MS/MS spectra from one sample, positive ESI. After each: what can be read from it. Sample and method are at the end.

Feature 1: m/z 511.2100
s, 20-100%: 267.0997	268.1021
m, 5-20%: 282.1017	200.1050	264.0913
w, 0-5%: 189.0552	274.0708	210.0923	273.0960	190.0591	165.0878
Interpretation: Peaks explained: 267.0997 C15H16NaO3+, 189.0552 C11H9O3+. Ion formula probably C30H32NaO6+. RT 6.5 min.

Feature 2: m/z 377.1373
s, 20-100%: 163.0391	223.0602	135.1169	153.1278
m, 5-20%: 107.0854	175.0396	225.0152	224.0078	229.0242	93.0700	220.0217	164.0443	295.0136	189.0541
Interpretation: Ranked ion formulas (unconfirmed): C16H26O8P+ (73% of fragment height); C21H22NaO5+ (76% of fragment height). By mass alone: 153.1278 C10H17O+, 135.1169 C10H15+, 107.0854 C8H11+. RT 6.4 min.

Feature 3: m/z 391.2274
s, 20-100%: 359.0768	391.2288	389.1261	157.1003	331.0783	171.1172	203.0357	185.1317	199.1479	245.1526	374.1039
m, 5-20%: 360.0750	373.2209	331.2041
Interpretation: Ion formula probably C26H31O3+. This ion alone may not settle the call. RT 6.6 min.

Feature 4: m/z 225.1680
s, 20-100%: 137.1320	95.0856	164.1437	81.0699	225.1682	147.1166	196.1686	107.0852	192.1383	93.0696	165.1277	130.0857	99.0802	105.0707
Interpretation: By mass alone: 137.1320 C10H17+, 95.0856 C7H11+, 81.0699 C6H9+. RT 6.7 min.

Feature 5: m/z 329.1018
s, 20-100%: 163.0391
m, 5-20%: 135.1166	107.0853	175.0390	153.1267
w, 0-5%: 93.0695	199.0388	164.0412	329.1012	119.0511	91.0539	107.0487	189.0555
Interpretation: Fragments: 175.0390 C10H7O3+, 163.0391 C9H7O3+, 107.0853 C8H11+, 93.0695 C7H9+. Ion formula probably C18H17O6+. RT 6.4 min.

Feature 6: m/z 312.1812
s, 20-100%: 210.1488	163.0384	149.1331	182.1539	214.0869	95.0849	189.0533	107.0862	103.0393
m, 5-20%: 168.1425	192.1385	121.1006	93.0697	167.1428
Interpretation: Assigned ions: 214.0869 C13H12NO2+, 210.1488 C12H20NO2+, 182.1539 C11H20NO+, 163.0384 C9H7O3+, 149.1331 C11H17+, 95.0849 C7H11+. C16H26NO5+; most likely C16H25NO5 as [M+H]+. No structure assigned. RT 6.2 min.

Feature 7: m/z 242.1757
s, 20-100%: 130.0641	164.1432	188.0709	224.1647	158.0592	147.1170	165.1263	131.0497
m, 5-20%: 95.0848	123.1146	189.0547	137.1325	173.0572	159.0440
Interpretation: Ion formula C13H24NO3+; adduct and structure open. A better scan would help confirm this. RT 5.9 min.

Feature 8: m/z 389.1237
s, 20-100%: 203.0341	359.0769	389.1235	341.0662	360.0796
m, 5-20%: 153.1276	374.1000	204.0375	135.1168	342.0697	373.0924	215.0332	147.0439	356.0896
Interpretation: Main product ions: 359.0769 C18H15O8+, 203.0341 C11H7O4+. Likely 5-Demethylnobiletin, COc1ccc(-c2cc(=O)c3c(O)c(OC)c(OC)c(OC)c3o2)cc1OC or a close isomer (C20H20O8, [M+H]+). RT 6.3 min.

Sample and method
Source given for the study: food metagenome
Acquired on: maXis
Extract: ethanol
Method: dilution 1x
Study: GFOP - Food - Plate16 fruit/veg
